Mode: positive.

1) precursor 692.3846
227.128 (100) [C12H19O4+] / 125.096 (75) [C8H13O+] / 189.112 (66) [C9H17O4+]
97.102 (42) [C7H13+] / 111.044 (29) [C6H7O2+] / 469.242 (27) [C24H37O9+]
184.073 (26) [C9H12O4+•] / 107.086 (26) [C8H11+] / 487.254 (25) [C24H39O10+]
89.060 (22) [C4H9O2+] / 415.232 (20) [C21H35O8+] / 245.138 (19) [C12H21O5+]
639.336 (19) [C33H51O12+] / 153.091 (18) [C9H13O2+] / 81.070 (17) [C6H9+]
133.086 (16) [C6H13O3+] / 397.221 (16) [C21H33O7+] / 93.070 (15) [C7H9+]
171.104 (15) [C12H13N+•] / 95.086 (15) [C7H11+] / 83.086 (15) [C6H11+]
83.050 (14) [C5H7O+]
What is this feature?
Likely formula C33H54O14 ([M+NH4]+, ion C33H58NO14+). This scan alone may not settle the call. It comes off at 283 s.

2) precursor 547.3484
125.096 (100) [C8H13O+] / 189.112 (75) [C9H17O4+] / 97.102 (62) [C7H13+]
387.237 (54) [C20H35O7+] / 369.227 (26) [C20H33O6+] / 359.243 (24) [C19H35O6+]
227.128 (23) [C12H19O4+] / 245.138 (21) [C12H21O5+] / 143.107 (21) [C8H15O2+]
107.086 (21) [C8H11+] / 83.086 (19) [C6H11+] / 547.349 (18) [precursor]
217.143 (17) [C11H21O4+] / 388.241 (15) / 79.055 (13) [C6H7+]
529.337 (13) [C28H49O9+] / 511.327 (12) [C28H47O8+] / 171.101 (12) [C9H15O3+]
153.091 (12) [C9H13O2+] / 199.133 (10) [C11H19O3+] / 81.070 (10) [C6H9+]
126.100 (10)
Annotation?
Likely formula C28H50O10 ([M+H]+, ion C28H51O10+). It comes off at 283 s.

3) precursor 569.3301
569.330 (100) [precursor] / 125.096 (31) [C8H13O+] / 227.128 (22) [C12H19O4+]
97.102 (21) [C7H13+] / 189.112 (20) [C9H17O4+] / 409.220 (17) [C20H34NaO7+]
381.225 (16) [C19H34NaO6+] / 83.086 (13) [C6H11+] / 107.086 (11) [C8H11+]
89.060 (10) [C4H9O2+] / 153.091 (9) [C9H13O2+] / 213.112 (8) [C11H17O4+]
183.100 (8) [C8H16NaO3+] / 383.205 (7) [C18H32NaO7+] / 81.070 (7) [C6H9+]
95.086 (7) [C7H11+] / 139.075 (7) [C8H11O2+] / 181.122 (7) [C11H17O2+]
109.101 (6) [C8H13+] / 101.060 (6) [C5H9O2+] / 175.097 (6) [C8H15O4+]
133.086 (6) [C6H13O3+]
Annotation?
Ion formula probably C28H50NaO10+. It comes off at 284 s.

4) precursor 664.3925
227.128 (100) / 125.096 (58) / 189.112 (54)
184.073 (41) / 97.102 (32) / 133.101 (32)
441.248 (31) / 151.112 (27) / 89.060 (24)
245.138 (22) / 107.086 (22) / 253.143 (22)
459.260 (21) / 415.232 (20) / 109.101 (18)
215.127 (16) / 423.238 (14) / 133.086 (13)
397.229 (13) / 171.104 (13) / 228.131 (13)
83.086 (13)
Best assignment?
Small ions: 151.112 C10H15O+, 133.101 C10H13+, 133.086 C6H13O3+, 125.096 C8H13O+, 109.101 C8H13+, 107.086 C8H11+, 97.102 C7H13+, 89.060 C4H9O2+, 83.086 C6H11+. Possible markers: 89.060 (polyethylene glycol unit). No confident formula. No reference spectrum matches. It comes off at 284 s.

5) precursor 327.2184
98.985 (100) / 125.096 (59) [C8H13O+] / 189.112 (51) [C9H17O4+]
97.102 (45) [C7H13+] / 83.086 (38) [C6H11+] / 327.218 (36) [precursor]
93.070 (33) [C7H9+] / 95.086 (27) [C7H11+] / 81.070 (26) [C6H9+]
111.081 (23) [C7H11O+] / 107.086 (23) [C8H11+] / 121.101 (21) [C9H13+]
109.101 (20) [C8H13+] / 175.097 (20) [C8H15O4+] / 139.112 (19) [C9H15O+]
99.044 (18) [C5H7O2+] / 153.091 (17) [C9H13O2+] / 159.080 (16) [C11H11O+]
135.117 (14) [C10H15+] / 79.055 (13) [C6H7+] / 174.992 (13)
135.080 (13) [C9H11O+]
Which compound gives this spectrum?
Ion formula probably C18H31O5+. It comes off at 284 s.

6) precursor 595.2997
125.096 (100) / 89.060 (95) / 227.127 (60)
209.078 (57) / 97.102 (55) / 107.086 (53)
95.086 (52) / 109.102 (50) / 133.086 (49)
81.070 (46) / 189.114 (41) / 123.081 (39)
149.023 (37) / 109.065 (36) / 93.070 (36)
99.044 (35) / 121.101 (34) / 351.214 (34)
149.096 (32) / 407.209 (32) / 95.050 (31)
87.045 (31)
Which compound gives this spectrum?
Small ions: 133.086 C6H13O3+, 125.096 C8H13O+, 123.081 C8H11O+, 121.101 C9H13+, 109.102 C8H13+, 109.065 C7H9O+, 107.086 C8H11+, 99.044 C5H7O2+, 97.102 C7H13+, 95.086 C7H11+, 95.050 C6H7O+, 93.070 C7H9+, 89.060 C4H9O2+, 87.045 C4H7O2+, 81.070 C6H9+. Possible markers: 133.086 (polyethylene glycol unit), 89.060 (polyethylene glycol unit). No confident formula. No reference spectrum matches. It comes off at 284 s.

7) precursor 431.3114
254.248 (100) [C16H32NO+] / 255.251 (22) / 298.274 (13) [C18H36NO2+]
299.277 (3) / 268.263 (2)
Which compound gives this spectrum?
Likely formula C22H42N2O6 ([M+H]+, ion C22H43N2O6+). Likely class: Carboxylic acids and derivatives. This scan alone may not settle the call. It comes off at 284 s.
Ranked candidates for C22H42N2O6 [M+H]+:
- 0.37 CCCCCCCCCCCCCC(=O)N(CCO)CCN(CC(=O)O)CC(=O)O
- 0.63 none of these

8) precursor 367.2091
367.209 (100) [precursor] / 95.086 (23) [C7H11+] / 81.071 (18) [C6H9+]
109.102 (17) [C8H13+] / 107.086 (17) [C8H11+] / 125.096 (15) [C8H13O+]
93.070 (15) [C7H9+] / 121.101 (11) [C9H13+] / 123.081 (11) [C8H11O+]
109.065 (10) [C7H9O+] / 105.070 (10) [C8H9+] / 119.086 (10) [C9H11+]
99.044 (10) [C5H7O2+] / 111.081 (9) [C7H11O+] / 133.103 (9)
135.021 (9) / 89.060 (9) [C4H9O2+] / 99.081 (9) [C6H11O+]
151.112 (8) [C10H15O+] / 95.050 (8) [C6H7O+] / 135.081 (8) [C9H11O+]
79.055 (8) [C6H7+]
What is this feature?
Likely formula C18H32O6 ([M+Na]+, ion C18H32NaO6+). This scan alone may not settle the call. It comes off at 285 s.

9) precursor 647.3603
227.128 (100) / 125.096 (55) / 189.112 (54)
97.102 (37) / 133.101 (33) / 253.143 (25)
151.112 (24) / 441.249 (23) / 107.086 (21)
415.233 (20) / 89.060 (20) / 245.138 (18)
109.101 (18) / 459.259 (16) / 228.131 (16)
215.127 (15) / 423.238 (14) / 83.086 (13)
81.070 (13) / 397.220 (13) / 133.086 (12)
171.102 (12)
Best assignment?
Small ions: 171.102 C9H15O3+, 151.112 C10H15O+, 133.101 C10H13+, 133.086 C6H13O3+, 125.096 C8H13O+, 109.101 C8H13+, 107.086 C8H11+, 97.102 C7H13+, 89.060 C4H9O2+, 83.086 C6H11+, 81.070 C6H9+. Possible markers: 89.060 (polyethylene glycol unit). No confident formula. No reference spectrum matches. It comes off at 285 s.

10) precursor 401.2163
83.086 (100) [C6H11+] / 125.096 (84) [C8H13O+] / 97.102 (74) [C7H13+]
401.217 (69) [precursor] / 175.097 (62) [C8H15O4+] / 189.112 (60) [C9H17O4+]
111.081 (54) [C7H11O+] / 227.128 (52) [C12H19O4+] / 213.112 (44) [C11H17O4+]
201.112 (43) [C10H17O4+] / 270.243 (40) / 129.055 (36) [C6H9O3+]
107.086 (30) [C8H11+] / 111.044 (29) [C6H7O2+] / 157.088 (24)
95.086 (22) [C7H11+] / 81.070 (21) [C6H9+] / 183.102 (20) [C10H15O3+]
147.067 (19) / 109.101 (18) [C8H13+] / 101.060 (17) [C5H9O2+]
383.206 (16) [C20H31O7+]
Identity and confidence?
The ion is C20H33O8+. Likely class: Carboxylic acids and derivatives. This scan alone may not settle the call. It comes off at 286 s.

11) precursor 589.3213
227.128 (100) [C12H19O4+] / 125.096 (57) [C8H13O+] / 189.112 (54) [C9H17O4+]
213.112 (45) [C11H17O4+] / 401.217 (41) [C20H33O8+] / 97.102 (36) [C7H13+]
383.206 (34) [C20H31O7+] / 83.086 (30) [C6H11+] / 175.096 (23) [C8H15O4+]
153.091 (21) [C9H13O2+] / 397.222 (19) [C21H33O7+] / 415.232 (19) [C21H35O8+]
553.300 (17) [C29H45O10+] / 171.101 (17) [C9H15O3+] / 111.081 (17) [C7H11O+]
245.138 (16) [C12H21O5+] / 157.086 (16) [C8H13O3+] / 228.131 (15)
139.075 (14) [C8H11O2+] / 571.310 (12) [C29H47O11+] / 107.086 (12) [C8H11+]
402.220 (10)
Best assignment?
Ion formula probably C29H49O12+. It comes off at 286 s.

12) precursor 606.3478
227.128 (100) [C12H19O4+] / 401.217 (55) [C20H33O8+] / 189.112 (50) [C9H17O4+]
125.096 (47) [C8H13O+] / 213.112 (47) [C11H17O4+] / 383.206 (38) [C20H31O7+]
97.102 (28) [C7H13+] / 415.232 (27) [C21H35O8+] / 83.086 (24) [C6H11+]
553.300 (22) [C29H45O10+] / 397.222 (22) [C21H33O7+] / 175.096 (21) [C8H15O4+]
571.311 (19) [C29H47O11+] / 171.101 (17) [C9H15O3+] / 157.086 (15) [C8H13O3+]
153.091 (15) [C9H13O2+] / 228.131 (15) / 402.220 (14)
245.138 (14) [C12H21O5+] / 111.081 (12) [C7H11O+] / 139.075 (10) [C8H11O2+]
384.210 (10)
Which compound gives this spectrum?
Ion formula probably C29H52NO12+. It comes off at 286 s.

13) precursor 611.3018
611.303 (100) [precursor] / 423.198 (20) [C20H32NaO8+] / 211.094 (19) [C9H16NaO4+]
437.214 (11) [C21H34NaO8+] / 227.128 (9) [C12H19O4+] / 197.078 (8) [C8H14NaO4+]
125.096 (7) [C8H13O+] / 424.201 (6) / 213.112 (5) [C11H17O4+]
189.112 (4) [C9H17O4+] / 97.102 (4) [C7H13+] / 83.086 (3) [C6H11+]
438.217 (3) / 107.086 (2) [C8H11+] / 212.097 (2)
111.081 (2) [C7H11O+] / 175.097 (2) [C8H15O4+] / 89.060 (2) [C4H9O2+]
228.131 (1) / 171.101 (1) [C9H15O3+] / 93.070 (1) [C7H9+]
109.102 (1) [C8H13+]
What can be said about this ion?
Ion formula probably C29H48NaO12+. It comes off at 286 s.

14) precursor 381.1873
381.188 (100) [precursor] / 109.101 (13) [C8H13+] / 125.096 (5) [C8H13O+]
95.086 (4) [C7H11+] / 173.119 (3) / 107.086 (3) [C8H11+]
93.070 (3) [C7H9+] / 81.070 (3) [C6H9+] / 111.081 (3) [C7H11O+]
83.086 (3) [C6H11+] / 119.086 (3) [C9H11+] / 155.107 (2) [C9H15O2+]
97.102 (2) [C7H13+] / 99.045 (2) [C5H7O2+] / 189.114 (2)
109.065 (2) [C7H9O+] / 137.098 (2) / 123.080 (2) [C8H11O+]
121.101 (2) [C9H13+] / 97.065 (2) [C6H9O+] / 85.065 (2) [C5H9O+]
151.112 (2) [C10H15O+]
Identity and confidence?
Likely formula C18H30O7 ([M+Na]+, ion C18H30NaO7+). Another ion of the same compound would help confirm this. It comes off at 287 s.

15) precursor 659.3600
227.128 (100) [C12H19O4+] / 125.096 (54) [C8H13O+] / 189.112 (44) [C9H17O4+]
97.102 (38) [C7H13+] / 163.112 (28) [C11H15O+] / 89.060 (27) [C4H9O2+]
107.086 (25) [C8H11+] / 265.143 (17) [C15H21O4+] / 397.222 (17) [C21H33O7+]
81.070 (17) [C6H9+] / 415.232 (16) / 453.248 (16) [C22H38NaO8+]
435.237 (16) [C22H36NaO7+] / 133.086 (16) [C6H13O3+] / 95.086 (16) [C7H11+]
93.070 (15) [C7H9+] / 135.117 (15) [C10H15+] / 145.101 (15) [C11H13+]
83.086 (14) [C6H11+] / 153.091 (14) [C9H13O2+] / 109.101 (14) [C8H13+]
121.101 (14) [C9H13+]
Which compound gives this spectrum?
Ion formula probably C31H56NaO13+. This spectrum alone may not be enough to confirm it. It comes off at 287 s.

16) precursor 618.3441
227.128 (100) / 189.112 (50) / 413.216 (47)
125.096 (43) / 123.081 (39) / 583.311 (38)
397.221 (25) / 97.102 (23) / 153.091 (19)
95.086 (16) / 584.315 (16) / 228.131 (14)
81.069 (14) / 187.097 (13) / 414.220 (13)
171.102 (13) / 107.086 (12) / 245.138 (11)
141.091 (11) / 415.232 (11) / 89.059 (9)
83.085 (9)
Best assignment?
Small ions: 171.102 C9H15O3+, 141.091 C8H13O2+, 125.096 C8H13O+, 123.081 C8H11O+, 107.086 C8H11+, 97.102 C7H13+, 95.086 C7H11+, 89.059 C4H9O2+, 83.085 C6H11+, 81.069 C6H9+. No confident formula. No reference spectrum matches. It comes off at 287 s.

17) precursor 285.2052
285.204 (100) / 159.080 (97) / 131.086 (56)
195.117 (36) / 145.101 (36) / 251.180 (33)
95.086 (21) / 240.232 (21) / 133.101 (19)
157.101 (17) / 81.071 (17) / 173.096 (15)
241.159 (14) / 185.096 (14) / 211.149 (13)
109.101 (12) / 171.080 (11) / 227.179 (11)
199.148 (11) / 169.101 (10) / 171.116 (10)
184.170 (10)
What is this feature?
Small ions: 109.101 C8H13+, 95.086 C7H11+, 81.071 C6H9+. No confident formula. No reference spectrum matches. It comes off at 288 s.

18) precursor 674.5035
117.091 (100) [C6H13O2+] / 227.127 (46) [C12H19O4+] / 175.133 (36) [C9H19O3+]
125.096 (22) [C8H13O+] / 89.060 (21) [C4H9O2+] / 189.112 (21) [C9H17O4+]
115.076 (14) [C6H11O2+] / 233.175 (14) [C12H25O4+] / 97.102 (14) [C7H13+]
133.086 (13) [C6H13O3+] / 107.086 (13) [C8H11+] / 95.086 (11) [C7H11+]
81.070 (10) [C6H9+] / 163.112 (9) [C11H15O+] / 109.101 (9) [C8H13+]
453.248 (8) / 87.045 (8) [C4H7O2+] / 93.070 (8) [C7H9+]
83.086 (8) [C6H11+] / 415.240 (8) / 121.101 (8) [C9H13+]
245.142 (8)
Best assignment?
[M+NH4]+ of C33H68O12; best candidate, uncertain: PPG (11), CC(O)COC(C)COC(C)COC(C)COC(C)COC(C)COC(C)COC(C)COC(C)COC(C)COC(C)CO. Likely class: Organooxygen compounds. This scan alone may not settle the call. It comes off at 288 s.
Ranked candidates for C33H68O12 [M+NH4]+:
- 0.65 PPG (11), CC(O)COC(C)COC(C)COC(C)COC(C)COC(C)COC(C)COC(C)COC(C)COC(C)COC(C)CO
- 0.35 none of these

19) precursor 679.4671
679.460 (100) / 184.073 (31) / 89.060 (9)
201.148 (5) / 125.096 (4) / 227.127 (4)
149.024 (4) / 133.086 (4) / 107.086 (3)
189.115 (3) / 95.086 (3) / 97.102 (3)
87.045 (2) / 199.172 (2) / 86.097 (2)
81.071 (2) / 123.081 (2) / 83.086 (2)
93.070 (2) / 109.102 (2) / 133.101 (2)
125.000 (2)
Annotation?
Small ions: 133.101 C10H13+, 133.086 C6H13O3+, 125.096 C8H13O+, 123.081 C8H11O+, 109.102 C8H13+, 107.086 C8H11+, 97.102 C7H13+, 95.086 C7H11+, 93.070 C7H9+, 89.060 C4H9O2+, 87.045 C4H7O2+, 86.097 C5H12N+, 83.086 C6H11+, 81.071 C6H9+. Possible markers: 89.060 (polyethylene glycol unit). No confident formula. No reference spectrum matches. It comes off at 288 s.

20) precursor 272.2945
272.294 (100) [precursor] / 86.097 (6) [C5H12N+] / 214.253 (4) [C14H32N+]
104.107 (4) [C5H14NO+] / 104.071 (3) / 198.185 (3)
95.086 (2) [C7H11+] / 172.170 (2) [C10H22NO+] / 81.071 (2) [C6H9+]
230.248 (2) [C14H32NO+] / 255.138 (2) / 109.102 (1) [C8H13+]
231.251 (1) / 255.174 (1) / 83.086 (1) [C6H11+]
121.101 (1) / 227.180 (1) / 215.256 (1)
135.117 (1) / 99.045 (1) / 227.146 (1)
107.087 (1)
Which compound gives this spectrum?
The ion is C17H38NO+. This scan alone may not settle the call. It comes off at 288 s.
Ranked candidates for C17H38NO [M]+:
- 0.09 dodecyl-(2-hydroxypropyl)-dimethylazanium, CCCCCCCCCCCC[N+](C)(C)CC(C)O
- 0.03 dodecyl-(3-hydroxypropyl)-dimethylazanium, CCCCCCCCCCCC[N+](C)(C)CCCO
- 0.88 none of these

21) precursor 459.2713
230.248 (100) / 125.000 (94) [C2H6O4P+] / 89.060 (60) [C4H9O2+]
459.272 (43) [precursor] / 169.026 (35) [C4H10O5P+] / 85.102 (29) [C6H13+]
133.086 (26) [C6H13O3+] / 231.251 (16) / 319.115 (13) [C10H24O9P+]
98.985 (9) [H4O4P+] / 213.052 (8) [C6H14O6P+] / 257.078 (7) [C8H18O7P+]
83.086 (5) [C6H11+] / 177.112 (4) [C8H17O4+] / 275.088 (4) [C8H20O8P+]
185.190 (4) / 231.063 (4) / 141.164 (4)
117.091 (3) / 97.102 (3) / 326.269 (3)
107.086 (3)
Which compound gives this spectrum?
The ion is C20H44O9P+. Likely class: Organic phosphoric acids and derivatives. It comes off at 289 s.

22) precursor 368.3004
89.060 (100) [C4H9O2+] / 133.086 (51) [C6H13O3+] / 351.274 (33) [C18H39O6+]
239.149 (17) [C10H23O6+] / 177.112 (10) [C8H17O4+] / 201.185 (10) [C12H25O2+]
266.248 (9) [C17H32NO+] / 352.278 (9) / 125.096 (8) [C8H13O+]
189.112 (8) [C9H17O4+] / 95.086 (6) [C7H11+] / 97.102 (6) [C7H13+]
90.064 (5) / 107.086 (5) [C8H11+] / 81.070 (5) [C6H9+]
157.159 (5) [C10H21O+] / 109.102 (4) [C8H13+] / 113.133 (4) [C8H17+]
245.211 (4) / 134.089 (4) / 153.091 (3)
93.070 (3)
Identity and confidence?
[M+NH4]+ of C18H38O6; a weak lead is 3,6,9,12,15-Pentaoxatricosan-1-ol, CCCCCCCCOCCOCCOCCOCCOCCO or something close to it. Likely class: Organooxygen compounds. It comes off at 289 s.
Ranked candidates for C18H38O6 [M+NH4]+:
- 0.36 3,6,9,12,15-Pentaoxatricosan-1-ol, CCCCCCCCOCCOCCOCCOCCOCCO
- 0.64 none of these

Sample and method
Listed for the study as a whole: Homo sapiens, environmental samples
MS platform: Orbitrap (Q-Exactive)
Preparation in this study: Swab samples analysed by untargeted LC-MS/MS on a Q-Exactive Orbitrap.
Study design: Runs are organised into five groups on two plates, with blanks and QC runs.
Material: swab
